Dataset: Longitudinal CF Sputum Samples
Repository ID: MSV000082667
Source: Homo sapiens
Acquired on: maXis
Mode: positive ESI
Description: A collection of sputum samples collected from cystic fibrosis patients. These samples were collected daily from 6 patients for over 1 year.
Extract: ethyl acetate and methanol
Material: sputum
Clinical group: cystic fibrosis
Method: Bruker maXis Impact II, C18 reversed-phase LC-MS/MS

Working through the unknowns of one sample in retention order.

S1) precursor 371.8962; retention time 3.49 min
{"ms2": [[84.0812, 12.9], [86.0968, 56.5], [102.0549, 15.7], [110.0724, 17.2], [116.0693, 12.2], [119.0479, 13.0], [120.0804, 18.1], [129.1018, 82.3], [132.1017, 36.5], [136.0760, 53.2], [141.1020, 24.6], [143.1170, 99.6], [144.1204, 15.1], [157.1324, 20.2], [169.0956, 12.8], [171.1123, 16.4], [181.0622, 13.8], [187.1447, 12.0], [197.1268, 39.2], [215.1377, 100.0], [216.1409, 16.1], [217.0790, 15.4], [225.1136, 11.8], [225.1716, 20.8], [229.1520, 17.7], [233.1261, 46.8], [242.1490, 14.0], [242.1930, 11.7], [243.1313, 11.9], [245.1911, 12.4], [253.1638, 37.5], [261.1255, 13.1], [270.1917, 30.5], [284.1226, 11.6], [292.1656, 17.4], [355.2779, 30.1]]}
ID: By mass alone: 171.1123 C8H15N2O2+, 141.1020 C7H13N2O+, 132.1017 C6H14NO2+, 129.1018 C6H13N2O+, 120.0804 C8H10N+, 102.0549 C4H8NO2+, 86.0968 C5H12N+, 84.0812 C5H10N+. Commonly read as 120.0804 (phenylalanine immonium), 86.0968 (leucine or isoleucine immonium), though other structures fit. No confident formula. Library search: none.

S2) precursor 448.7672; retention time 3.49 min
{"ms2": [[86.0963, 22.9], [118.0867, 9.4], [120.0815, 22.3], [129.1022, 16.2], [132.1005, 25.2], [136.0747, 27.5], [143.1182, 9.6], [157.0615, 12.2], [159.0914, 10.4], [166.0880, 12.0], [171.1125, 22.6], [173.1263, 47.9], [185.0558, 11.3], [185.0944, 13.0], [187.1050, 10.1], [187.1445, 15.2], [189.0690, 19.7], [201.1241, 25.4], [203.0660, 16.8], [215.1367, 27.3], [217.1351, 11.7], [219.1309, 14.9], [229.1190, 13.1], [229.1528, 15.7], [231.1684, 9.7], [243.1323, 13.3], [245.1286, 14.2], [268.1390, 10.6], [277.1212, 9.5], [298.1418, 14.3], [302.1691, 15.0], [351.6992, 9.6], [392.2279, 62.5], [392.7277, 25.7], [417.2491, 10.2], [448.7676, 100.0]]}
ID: By mass alone: 171.1125 C8H15N2O2+, 159.0914 C10H11N2+, 129.1022 C6H13N2O+, 86.0963 C5H12N+. Commonly read as 159.0914 (tryptophan immonium), 86.0963 (leucine or isoleucine immonium), though other structures fit. No confident formula. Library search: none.

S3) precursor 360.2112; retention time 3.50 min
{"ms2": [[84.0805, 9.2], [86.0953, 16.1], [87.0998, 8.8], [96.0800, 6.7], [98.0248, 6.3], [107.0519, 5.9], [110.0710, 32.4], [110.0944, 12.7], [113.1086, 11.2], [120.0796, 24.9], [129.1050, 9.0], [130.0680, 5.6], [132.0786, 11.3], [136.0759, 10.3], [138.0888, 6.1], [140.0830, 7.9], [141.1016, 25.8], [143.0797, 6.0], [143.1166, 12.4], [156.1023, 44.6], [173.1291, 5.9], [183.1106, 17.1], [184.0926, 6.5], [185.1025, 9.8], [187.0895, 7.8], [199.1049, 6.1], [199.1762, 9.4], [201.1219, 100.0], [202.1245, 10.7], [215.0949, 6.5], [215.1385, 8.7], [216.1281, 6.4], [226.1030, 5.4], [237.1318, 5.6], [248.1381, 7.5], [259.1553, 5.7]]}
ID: C16H30N3O6+; most likely C16H29N3O6 as [M+H]+. No structure assigned. A better scan would help confirm this.
Peak assignments: 248.1381 C13H18N3O2+; 237.1318 C10H21O6+; 226.1030 C6H16N3O6+; 215.1385 C10H19N2O3+; 201.1219 C9H17N2O3+; 184.0926 C4H14N3O5+; 156.1023 C8H14NO2+; 143.1166 C7H15N2O+; 141.1016 C7H13N2O+; 136.0759 C8H10NO+; 120.0796 C8H10N+; 110.0710 C5H8N3+; 96.0800 C6H10N+; 86.0953 C5H12N+; 84.0805 C5H10N+
Chance of each structure for C16H29N3O6 [M+H]+: Asp-Ile-Ile, CCC(C)C(NC(=O)C(NC(=O)C(N)CC(=O)O)C(C)CC)C(=O)O 0.07; Asp-Leu-Leu, CC(C)CC(NC(=O)C(CC(C)C)NC(=O)C(N)CC(=O)O)C(=O)O 0.07; Asp-Ile-Leu, CCC(C)C(NC(=O)C(N)CC(=O)O)C(=O)NC(CC(C)C)C(=O)O 0.07; Leu-Asp-Leu, CC(C)CC(N)C(=O)NC(CC(=O)O)C(=O)NC(CC(C)C)C(=O)O 0.05; Asp-Leu-Ile, CCC(C)C(NC(=O)C(CC(C)C)NC(=O)C(N)CC(=O)O)C(=O)O 0.04; other 0.70

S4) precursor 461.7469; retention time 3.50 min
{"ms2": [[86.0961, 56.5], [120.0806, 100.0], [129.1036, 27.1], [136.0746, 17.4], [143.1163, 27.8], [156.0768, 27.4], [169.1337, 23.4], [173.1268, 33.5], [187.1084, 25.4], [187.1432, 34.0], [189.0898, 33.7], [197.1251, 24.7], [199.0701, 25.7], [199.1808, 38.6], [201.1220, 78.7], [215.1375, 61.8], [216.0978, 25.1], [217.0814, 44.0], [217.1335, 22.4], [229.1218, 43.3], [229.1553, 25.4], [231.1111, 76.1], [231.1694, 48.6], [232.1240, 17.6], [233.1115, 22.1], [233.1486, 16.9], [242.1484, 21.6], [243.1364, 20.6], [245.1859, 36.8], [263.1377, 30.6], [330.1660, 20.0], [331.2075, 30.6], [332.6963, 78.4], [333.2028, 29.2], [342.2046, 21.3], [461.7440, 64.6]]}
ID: By mass alone: 169.1337 C9H17N2O+, 120.0806 C8H10N+, 86.0961 C5H12N+. Commonly read as 120.0806 (phenylalanine immonium), 86.0961 (leucine or isoleucine immonium), though other structures fit. No confident formula. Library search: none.

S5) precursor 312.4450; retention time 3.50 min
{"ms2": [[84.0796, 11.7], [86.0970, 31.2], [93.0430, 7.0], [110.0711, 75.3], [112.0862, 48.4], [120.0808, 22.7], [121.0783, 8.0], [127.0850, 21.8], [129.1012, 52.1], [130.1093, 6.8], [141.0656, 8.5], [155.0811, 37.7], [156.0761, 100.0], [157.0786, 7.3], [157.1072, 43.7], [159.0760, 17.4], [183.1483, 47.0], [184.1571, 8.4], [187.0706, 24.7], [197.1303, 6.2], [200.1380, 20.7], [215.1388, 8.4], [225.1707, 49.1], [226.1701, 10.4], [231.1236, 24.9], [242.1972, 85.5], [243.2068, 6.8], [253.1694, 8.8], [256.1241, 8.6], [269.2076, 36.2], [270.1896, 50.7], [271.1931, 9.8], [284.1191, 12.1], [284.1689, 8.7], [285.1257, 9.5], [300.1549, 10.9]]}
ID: By mass alone: 112.0862 C5H10N3+. No confident formula. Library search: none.

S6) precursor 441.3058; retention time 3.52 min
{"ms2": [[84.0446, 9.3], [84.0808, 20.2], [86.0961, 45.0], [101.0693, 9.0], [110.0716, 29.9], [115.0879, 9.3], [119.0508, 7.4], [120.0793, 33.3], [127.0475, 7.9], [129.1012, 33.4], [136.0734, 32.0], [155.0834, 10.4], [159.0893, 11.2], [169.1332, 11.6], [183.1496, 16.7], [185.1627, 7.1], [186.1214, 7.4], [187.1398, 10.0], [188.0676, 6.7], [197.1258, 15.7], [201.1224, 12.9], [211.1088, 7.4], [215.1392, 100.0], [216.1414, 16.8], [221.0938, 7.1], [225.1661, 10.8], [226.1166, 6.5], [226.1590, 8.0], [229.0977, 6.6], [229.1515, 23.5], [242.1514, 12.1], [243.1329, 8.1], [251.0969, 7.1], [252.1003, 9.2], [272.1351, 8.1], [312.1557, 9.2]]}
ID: Best ion formula, uncertain: C22H41N4O5+. A better scan would help confirm this.
Peak assignments: 312.1557 C14H22N3O5+; 243.1329 C11H19N2O4+; 226.1590 C16H20N+; 215.1392 C10H19N2O3+; 201.1224 C9H17N2O3+; 169.1332 C9H17N2O+; 129.1012 C6H13N2O+; 110.0716 C5H8N3+; 86.0961 C5H12N+; 84.0808 C5H10N+; 84.0446 C4H6NO+

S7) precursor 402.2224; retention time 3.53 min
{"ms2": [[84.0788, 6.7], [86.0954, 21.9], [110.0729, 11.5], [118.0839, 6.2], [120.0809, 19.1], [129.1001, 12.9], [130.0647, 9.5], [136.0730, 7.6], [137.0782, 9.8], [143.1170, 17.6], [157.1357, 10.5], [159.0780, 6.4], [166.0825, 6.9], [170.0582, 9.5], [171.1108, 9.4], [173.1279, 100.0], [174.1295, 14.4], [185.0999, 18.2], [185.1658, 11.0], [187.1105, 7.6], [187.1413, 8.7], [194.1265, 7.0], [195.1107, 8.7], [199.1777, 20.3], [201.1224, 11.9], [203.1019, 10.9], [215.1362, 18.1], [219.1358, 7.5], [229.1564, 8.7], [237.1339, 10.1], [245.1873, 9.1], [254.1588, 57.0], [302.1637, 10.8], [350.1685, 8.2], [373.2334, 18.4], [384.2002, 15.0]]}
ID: Best ion formula, uncertain: C18H32N3O7+. A better scan would help confirm this.
Peak assignments: 350.1685 C17H24N3O5+ loss of CH8O2; 254.1588 C10H24NO6+; 237.1339 C13H19NO3+•; 203.1019 C8H15N2O4+; 201.1224 C9H17N2O3+; 187.1105 C13H15O+; 173.1279 C8H17N2O2+; 166.0825 C4H12N3O4+; 143.1170 C7H15N2O+; 130.0647 C9H8N+; 120.0809 C8H10N+; 86.0954 C5H12N+

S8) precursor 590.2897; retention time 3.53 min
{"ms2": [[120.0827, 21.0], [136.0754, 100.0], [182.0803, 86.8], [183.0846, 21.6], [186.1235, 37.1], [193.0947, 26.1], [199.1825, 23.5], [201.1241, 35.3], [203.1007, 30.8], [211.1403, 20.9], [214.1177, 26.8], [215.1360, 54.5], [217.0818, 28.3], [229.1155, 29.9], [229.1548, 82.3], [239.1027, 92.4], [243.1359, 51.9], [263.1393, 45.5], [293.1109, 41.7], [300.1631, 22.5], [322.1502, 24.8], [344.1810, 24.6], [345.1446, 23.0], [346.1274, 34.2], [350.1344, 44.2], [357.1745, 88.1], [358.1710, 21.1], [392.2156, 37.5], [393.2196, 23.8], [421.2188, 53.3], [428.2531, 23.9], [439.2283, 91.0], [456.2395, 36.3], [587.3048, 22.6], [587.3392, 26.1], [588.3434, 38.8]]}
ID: By mass alone: 136.0754 C8H10NO+. Commonly read as 136.0754 (tyrosine immonium), though other structures fit. No confident formula. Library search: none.
